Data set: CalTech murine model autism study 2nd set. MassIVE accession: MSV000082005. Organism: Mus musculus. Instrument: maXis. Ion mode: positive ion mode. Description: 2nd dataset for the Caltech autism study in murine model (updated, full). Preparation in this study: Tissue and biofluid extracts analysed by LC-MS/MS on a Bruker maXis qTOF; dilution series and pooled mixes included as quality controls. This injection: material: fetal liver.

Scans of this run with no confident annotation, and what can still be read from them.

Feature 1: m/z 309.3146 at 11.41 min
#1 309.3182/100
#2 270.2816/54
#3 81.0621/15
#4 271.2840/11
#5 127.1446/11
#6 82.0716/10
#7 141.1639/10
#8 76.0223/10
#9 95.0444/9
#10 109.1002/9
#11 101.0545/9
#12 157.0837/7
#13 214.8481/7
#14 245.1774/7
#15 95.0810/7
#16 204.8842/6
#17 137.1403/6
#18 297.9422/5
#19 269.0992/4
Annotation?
Best ion formula, uncertain: C21H41O+. Another ion of the same compound would help confirm this.

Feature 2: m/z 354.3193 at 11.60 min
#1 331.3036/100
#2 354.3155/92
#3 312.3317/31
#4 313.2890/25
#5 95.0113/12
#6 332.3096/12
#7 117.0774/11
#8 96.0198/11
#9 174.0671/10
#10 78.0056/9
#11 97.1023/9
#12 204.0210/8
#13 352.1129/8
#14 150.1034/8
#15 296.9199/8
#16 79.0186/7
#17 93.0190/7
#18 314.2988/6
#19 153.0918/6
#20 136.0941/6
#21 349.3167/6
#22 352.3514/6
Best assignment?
Fragments with one fitting formula: 97.1023 C7H13+, 79.0186 C5H3O+. No confident formula. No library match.

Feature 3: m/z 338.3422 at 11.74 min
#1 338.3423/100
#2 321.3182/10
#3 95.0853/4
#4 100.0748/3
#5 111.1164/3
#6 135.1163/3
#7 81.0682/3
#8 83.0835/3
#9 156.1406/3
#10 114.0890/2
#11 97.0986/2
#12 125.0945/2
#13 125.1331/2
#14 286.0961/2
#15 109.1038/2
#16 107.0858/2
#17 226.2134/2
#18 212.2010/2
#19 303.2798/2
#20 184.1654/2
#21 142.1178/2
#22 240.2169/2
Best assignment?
Likely the lipid FA 22:1 amide (C22H43NO, [M+H]+).
